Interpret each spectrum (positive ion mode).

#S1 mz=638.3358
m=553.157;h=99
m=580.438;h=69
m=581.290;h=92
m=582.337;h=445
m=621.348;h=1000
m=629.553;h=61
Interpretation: Tentative composition C33H54NO7P2+. This ion alone may not settle the call. Much of the strong signal is not assigned to this ion. RT = 744 s

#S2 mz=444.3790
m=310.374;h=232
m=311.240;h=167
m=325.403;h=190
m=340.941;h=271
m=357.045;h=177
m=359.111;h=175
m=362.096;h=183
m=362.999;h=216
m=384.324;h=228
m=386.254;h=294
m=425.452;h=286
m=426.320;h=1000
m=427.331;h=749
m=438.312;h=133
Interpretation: Reads as siloxane background ion. A better scan would help confirm this. RT = 622 s

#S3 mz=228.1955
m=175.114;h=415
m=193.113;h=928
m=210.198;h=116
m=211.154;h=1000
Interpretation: Composition C13H26NO2+; not identified further. A better scan would help confirm this. Much of the strong signal is not assigned to this ion. RT = 627 s

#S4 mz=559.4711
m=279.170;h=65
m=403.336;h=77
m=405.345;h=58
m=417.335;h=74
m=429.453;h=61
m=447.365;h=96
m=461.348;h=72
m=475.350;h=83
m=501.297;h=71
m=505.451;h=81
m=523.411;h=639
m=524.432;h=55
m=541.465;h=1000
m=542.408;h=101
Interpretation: Tentative composition C36H63O4+. RT = 604 s

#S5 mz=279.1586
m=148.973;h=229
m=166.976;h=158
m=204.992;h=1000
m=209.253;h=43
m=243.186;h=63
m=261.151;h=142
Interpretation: Composition C16H23O4+; not identified further. A better scan would help confirm this. Much of the strong signal is not assigned to this ion. RT = 711 s

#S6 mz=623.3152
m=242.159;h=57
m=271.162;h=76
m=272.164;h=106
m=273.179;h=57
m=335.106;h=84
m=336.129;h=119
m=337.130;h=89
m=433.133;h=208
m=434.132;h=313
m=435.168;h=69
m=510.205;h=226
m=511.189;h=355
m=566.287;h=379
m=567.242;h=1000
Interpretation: Tentative composition C33H51O7P2+. The selected precursor is its M+2 isotope peak. RT = 739 s

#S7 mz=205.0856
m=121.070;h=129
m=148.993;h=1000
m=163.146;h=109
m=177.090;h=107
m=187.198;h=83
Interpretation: Composition C12H13O3+; not identified further. A better scan would help confirm this. Much of the strong signal is not assigned to this ion. RT = 699 s

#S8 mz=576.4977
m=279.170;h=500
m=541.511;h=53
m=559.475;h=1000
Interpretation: Composition C36H66NO4+; not identified further. A better scan would help confirm this. RT = 712 s

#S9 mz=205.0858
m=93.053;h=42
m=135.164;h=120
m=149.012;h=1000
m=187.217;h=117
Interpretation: Tentative composition C12H13O3+. A better scan would help confirm this. Much of the strong signal is not assigned to this ion. RT = 623 s

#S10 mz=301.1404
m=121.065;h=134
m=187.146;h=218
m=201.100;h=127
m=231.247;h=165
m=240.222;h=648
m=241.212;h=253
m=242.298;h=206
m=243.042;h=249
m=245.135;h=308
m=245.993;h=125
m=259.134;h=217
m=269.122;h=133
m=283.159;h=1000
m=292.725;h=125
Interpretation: Tentative composition C16H22NaO4+. A better scan would help confirm this. Much of the strong signal is not assigned to this ion. RT = 661 s

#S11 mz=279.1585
m=95.085;h=94 "C7H11+"
m=149.023;h=1000 "C8H5O3+"
m=159.081;h=40 "C11H11O+"
m=223.052;h=588
Interpretation: [M+H]+ of C16H22O4; a weak lead is Dibutyl phthalate, CCCCOC(=O)c1ccccc1C(=O)OCCCC or something close to it. RT = 741 s.
Chance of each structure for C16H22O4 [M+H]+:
- Dibutyl phthalate, CCCCOC(=O)c1ccccc1C(=O)OCCCC, p=59%
- Diisobutyl phthalate, CC(C)COC(=O)c1ccccc1C(=O)OCC(C)C, p=9%
- Octyl hydrogen phthalate, CCCCCCCCOC(=O)c1ccccc1C(=O)O, p=4%
- not listed, p=28%

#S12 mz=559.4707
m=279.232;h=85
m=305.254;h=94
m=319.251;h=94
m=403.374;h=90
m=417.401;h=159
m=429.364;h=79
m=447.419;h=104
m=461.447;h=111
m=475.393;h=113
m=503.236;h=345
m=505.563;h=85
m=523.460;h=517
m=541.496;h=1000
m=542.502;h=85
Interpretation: Tentative composition C36H63O4+. A better scan would help confirm this. Much of the strong signal is not assigned to this ion. RT = 700 s

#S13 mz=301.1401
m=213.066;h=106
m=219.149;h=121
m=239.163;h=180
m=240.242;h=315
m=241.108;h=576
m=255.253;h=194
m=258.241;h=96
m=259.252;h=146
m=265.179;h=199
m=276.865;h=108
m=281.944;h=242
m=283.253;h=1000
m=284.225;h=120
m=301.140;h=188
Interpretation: Tentative composition C16H22NaO4+. A better scan would help confirm this. Much of the strong signal is not assigned to this ion. RT = 615 s

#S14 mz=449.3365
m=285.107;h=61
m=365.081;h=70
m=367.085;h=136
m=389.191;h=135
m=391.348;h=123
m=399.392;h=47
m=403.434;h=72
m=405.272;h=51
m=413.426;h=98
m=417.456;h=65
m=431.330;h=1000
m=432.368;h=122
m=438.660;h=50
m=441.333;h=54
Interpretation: Tentative composition C26H45N2O4+. A better scan would help confirm this. RT = 697 s

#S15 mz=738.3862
m=548.266;h=1000 "C33H39KN3O2+"
m=656.404;h=65 "C40H54N3O5+ (C2H3KO lost)"
m=678.455;h=52
m=679.516;h=59
m=720.775;h=76
Interpretation: Likely Antioxidant TH-1790, Cc1cc(C(C)(C)C)c(O)c(C)c1Cn1c(=O)n(Cc2c(C)cc(C(C)(C)C)c(O)c2C)c(=O)n(Cc2c(C)cc(C(C)(C)C)c(O)c2C)c1=O (C42H57N3O6, [M+K]+). This ion alone may not settle the call. RT = 646 s

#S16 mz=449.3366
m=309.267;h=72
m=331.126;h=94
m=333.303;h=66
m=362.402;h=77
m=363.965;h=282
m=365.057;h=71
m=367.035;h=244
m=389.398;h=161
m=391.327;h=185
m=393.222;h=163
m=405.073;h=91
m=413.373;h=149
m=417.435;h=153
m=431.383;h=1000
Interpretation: Tentative composition C26H45N2O4+. A better scan would help confirm this. Much of the strong signal is not assigned to this ion. RT = 721 s

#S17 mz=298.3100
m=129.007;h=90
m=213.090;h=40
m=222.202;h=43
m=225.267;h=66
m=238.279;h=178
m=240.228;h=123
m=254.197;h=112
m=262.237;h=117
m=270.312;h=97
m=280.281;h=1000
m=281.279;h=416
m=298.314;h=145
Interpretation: Tentative composition C19H40NO+. Much of the strong signal is not assigned to this ion. RT = 719 s

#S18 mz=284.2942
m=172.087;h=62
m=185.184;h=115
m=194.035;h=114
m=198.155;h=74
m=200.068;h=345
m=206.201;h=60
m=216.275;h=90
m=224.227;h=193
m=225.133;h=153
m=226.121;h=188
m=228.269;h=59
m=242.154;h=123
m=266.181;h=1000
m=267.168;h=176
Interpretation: Tentative composition C18H38NO+. RT = 628 s

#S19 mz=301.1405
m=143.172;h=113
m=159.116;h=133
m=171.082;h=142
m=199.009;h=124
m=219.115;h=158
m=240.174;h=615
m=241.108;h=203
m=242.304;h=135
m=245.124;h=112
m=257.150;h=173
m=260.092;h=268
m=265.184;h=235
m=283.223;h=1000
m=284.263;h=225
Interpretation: Tentative composition C16H22NaO4+. A better scan would help confirm this. Much of the strong signal is not assigned to this ion. RT = 696 s

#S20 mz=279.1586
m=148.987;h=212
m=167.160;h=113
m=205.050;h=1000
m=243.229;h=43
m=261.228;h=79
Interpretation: Composition C16H23O4+; not identified further. A better scan would help confirm this. Much of the strong signal is not assigned to this ion. RT = 681 s

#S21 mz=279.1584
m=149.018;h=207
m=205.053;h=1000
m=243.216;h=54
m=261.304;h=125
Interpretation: Composition C16H23O4+; not identified further. A better scan would help confirm this. Much of the strong signal is not assigned to this ion. RT = 646 s

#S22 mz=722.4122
m=213.063;h=47 "C10H10N2NaO2+"
m=532.231;h=1000
m=533.254;h=186 "C33H36NNaO4+•"
Interpretation: [M+Na]+ of C42H57N3O6; best candidate, uncertain: Antioxidant TH-1790, Cc1cc(C(C)(C)C)c(O)c(C)c1Cn1c(=O)n(Cc2c(C)cc(C(C)(C)C)c(O)c2C)c(=O)n(Cc2c(C)cc(C(C)(C)C)c(O)c2C)c1=O. A better scan would help confirm this. RT = 647 s.
Chance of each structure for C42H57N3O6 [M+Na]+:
- Antioxidant TH-1790, Cc1cc(C(C)(C)C)c(O)c(C)c1Cn1c(=O)n(Cc2c(C)cc(C(C)(C)C)c(O)c2C)c(=O)n(Cc2c(C)cc(C(C)(C)C)c(O)c2C)c1=O, p=53%
- CCc1cc(Cn2c(=O)n(Cc3cc(CC)c(O)c(C(C)(C)C)c3)c(=O)n(Cc3cc(CC)c(O)c(C(C)(C)C)c3)c2=O)cc(C(C)(C)C)c1O, p=3%
- CC(C)c1cc(Cn2c(=O)n(Cc3cc(C(C)C)c(O)c(C(C)C)c3)c(=O)n(Cc3cc(C(C)C)c(O)c(C(C)C)c3)c2=O)cc(C(C)C)c1O, p=3%
- not listed, p=41%

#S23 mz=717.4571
m=135.080;h=155 "C9H11O+"
m=149.096;h=88 "C10H13O+"
m=163.148;h=49 "C12H19+"
m=184.073;h=196
m=191.143;h=1000 "C13H19O+ (piece *Cc1c(C)cc(C(C)(C)C)c(O)c1C)"
Interpretation: Likely Antioxidant TH-1790, Cc1cc(C(C)(C)C)c(O)c(C)c1Cn1c(=O)n(Cc2c(C)cc(C(C)(C)C)c(O)c2C)c(=O)n(Cc2c(C)cc(C(C)(C)C)c(O)c2C)c1=O (C42H57N3O6, [M+NH4]+). RT = 647 s.
Chance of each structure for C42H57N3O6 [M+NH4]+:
- Antioxidant TH-1790, Cc1cc(C(C)(C)C)c(O)c(C)c1Cn1c(=O)n(Cc2c(C)cc(C(C)(C)C)c(O)c2C)c(=O)n(Cc2c(C)cc(C(C)(C)C)c(O)c2C)c1=O, p=82%
- not listed, p=18%

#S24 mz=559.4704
m=279.267;h=60 "C19H35O+"
m=375.363;h=61 "C26H47O+"
m=403.471;h=89
m=411.370;h=64
m=417.358;h=84
m=431.468;h=69
m=447.425;h=73
m=461.399;h=70 "C30H53O3+ (C6H10O lost)"
m=475.249;h=84
m=505.485;h=85
m=523.477;h=541
m=524.549;h=65
m=541.463;h=1000 "C36H61O3+ (H2O lost)"
m=542.419;h=135
Interpretation: Tentative composition C36H63O4+. RT = 634 s

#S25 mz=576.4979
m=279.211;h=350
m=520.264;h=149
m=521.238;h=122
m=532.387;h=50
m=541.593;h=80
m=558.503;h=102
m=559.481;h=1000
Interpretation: Tentative composition C36H66NO4+. A better scan would help confirm this. Much of the strong signal is not assigned to this ion. RT = 753 s

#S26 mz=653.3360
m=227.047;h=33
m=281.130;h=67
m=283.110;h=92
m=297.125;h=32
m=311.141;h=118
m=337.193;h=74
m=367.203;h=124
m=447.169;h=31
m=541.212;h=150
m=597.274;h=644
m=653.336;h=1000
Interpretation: Losses from the precursor: C4H8 to 597.274. Candidate ion formulas, none certain: C34H55O8P2+ (100% of fragment height). RT = 726 s

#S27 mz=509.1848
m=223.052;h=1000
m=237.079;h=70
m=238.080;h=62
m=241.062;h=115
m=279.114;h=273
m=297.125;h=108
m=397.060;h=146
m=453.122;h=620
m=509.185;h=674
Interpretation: Reads as metal adduct ion. RT = 741 s

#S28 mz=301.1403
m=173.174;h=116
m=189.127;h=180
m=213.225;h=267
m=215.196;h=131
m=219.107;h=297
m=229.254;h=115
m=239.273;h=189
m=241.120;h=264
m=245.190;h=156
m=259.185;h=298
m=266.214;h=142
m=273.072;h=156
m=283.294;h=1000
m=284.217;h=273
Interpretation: Tentative composition C16H22NaO4+. A better scan would help confirm this. Much of the strong signal is not assigned to this ion. RT = 639 s

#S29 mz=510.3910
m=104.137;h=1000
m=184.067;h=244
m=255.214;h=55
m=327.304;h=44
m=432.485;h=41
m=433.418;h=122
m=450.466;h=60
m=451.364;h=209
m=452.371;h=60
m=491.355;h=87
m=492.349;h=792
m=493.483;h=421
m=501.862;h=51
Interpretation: Tentative composition C26H57NO6P+. A better scan would help confirm this. Much of the strong signal is not assigned to this ion. RT = 606 s

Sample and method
Organism: Homo sapiens
MS platform: LTQ Velos ETD
Clinical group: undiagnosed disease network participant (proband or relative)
Material: blood plasma
Method: LC-MS/MS lipidomics positive mode
Dataset: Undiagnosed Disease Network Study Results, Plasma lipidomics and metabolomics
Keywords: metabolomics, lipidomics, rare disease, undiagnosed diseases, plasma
